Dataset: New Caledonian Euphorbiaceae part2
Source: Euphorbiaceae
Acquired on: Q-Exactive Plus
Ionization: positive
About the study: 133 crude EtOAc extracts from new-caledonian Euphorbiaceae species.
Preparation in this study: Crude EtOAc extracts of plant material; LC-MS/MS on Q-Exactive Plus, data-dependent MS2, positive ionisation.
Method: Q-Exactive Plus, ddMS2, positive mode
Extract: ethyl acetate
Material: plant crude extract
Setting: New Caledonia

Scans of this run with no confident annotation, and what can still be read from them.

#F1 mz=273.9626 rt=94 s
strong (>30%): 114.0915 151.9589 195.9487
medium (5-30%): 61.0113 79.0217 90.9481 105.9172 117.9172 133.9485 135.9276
Likely inorganic or metal-containing ion.

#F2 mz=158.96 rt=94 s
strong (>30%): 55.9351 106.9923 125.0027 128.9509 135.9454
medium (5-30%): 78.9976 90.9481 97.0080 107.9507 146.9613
Likely inorganic or metal-containing ion.

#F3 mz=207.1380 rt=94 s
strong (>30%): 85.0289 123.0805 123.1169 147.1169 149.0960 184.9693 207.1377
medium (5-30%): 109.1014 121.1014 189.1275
Fragments with one fitting formula: 147.1169 C11H15+, 123.1169 C9H15+, 123.0805 C8H11O+, 109.1014 C8H13+, 85.0289 C4H5O2+. No confident formula. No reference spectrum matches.

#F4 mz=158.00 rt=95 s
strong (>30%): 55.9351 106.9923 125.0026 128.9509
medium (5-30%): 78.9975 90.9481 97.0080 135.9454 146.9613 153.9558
Likely inorganic or metal-containing ion.

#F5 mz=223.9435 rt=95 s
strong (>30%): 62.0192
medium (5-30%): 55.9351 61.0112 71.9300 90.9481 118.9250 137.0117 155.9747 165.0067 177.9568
Likely inorganic or metal-containing ion. This scan alone may not settle the call.

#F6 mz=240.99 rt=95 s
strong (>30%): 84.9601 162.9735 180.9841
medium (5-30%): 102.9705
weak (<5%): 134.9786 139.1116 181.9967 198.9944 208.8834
Likely inorganic or metal-containing ion.

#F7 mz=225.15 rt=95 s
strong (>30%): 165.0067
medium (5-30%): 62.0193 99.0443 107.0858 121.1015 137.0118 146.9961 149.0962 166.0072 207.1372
Fragments with one fitting formula: 149.0962 C10H13O+, 107.0858 C8H11+, 99.0443 C5H7O2+. No confident formula. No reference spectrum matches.

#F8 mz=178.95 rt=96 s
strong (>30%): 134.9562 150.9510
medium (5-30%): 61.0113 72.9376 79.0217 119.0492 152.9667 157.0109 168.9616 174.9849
Likely inorganic or metal-containing ion.

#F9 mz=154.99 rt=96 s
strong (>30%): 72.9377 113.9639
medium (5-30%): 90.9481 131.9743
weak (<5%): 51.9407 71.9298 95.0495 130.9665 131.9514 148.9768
Likely inorganic or metal-containing ion.

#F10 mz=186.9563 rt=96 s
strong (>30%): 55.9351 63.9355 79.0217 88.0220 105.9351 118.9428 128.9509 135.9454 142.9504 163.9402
Likely inorganic or metal-containing ion.

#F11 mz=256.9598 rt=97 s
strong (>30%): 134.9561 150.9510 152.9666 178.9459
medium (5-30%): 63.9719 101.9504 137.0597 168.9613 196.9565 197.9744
Likely inorganic or metal-containing ion.

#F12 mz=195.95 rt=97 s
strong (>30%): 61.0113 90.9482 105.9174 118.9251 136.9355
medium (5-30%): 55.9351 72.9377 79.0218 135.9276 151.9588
Likely inorganic or metal-containing ion.

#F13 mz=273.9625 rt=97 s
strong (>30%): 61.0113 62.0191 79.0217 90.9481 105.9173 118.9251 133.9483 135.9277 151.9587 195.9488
Likely inorganic or metal-containing ion.

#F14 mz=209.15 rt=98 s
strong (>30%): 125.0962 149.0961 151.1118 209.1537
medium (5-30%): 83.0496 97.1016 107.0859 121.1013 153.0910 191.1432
Fragments with one fitting formula: 97.1016 C7H13+. No confident formula. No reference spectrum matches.

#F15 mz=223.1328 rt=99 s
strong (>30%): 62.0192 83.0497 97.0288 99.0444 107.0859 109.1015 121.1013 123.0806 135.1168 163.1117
Fragments with one fitting formula: 123.0806 C8H11O+, 109.1015 C8H13+, 107.0859 C8H11+, 99.0444 C5H7O2+, 97.0288 C5H5O2+, 83.0497 C5H7O+. No confident formula. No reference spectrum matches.
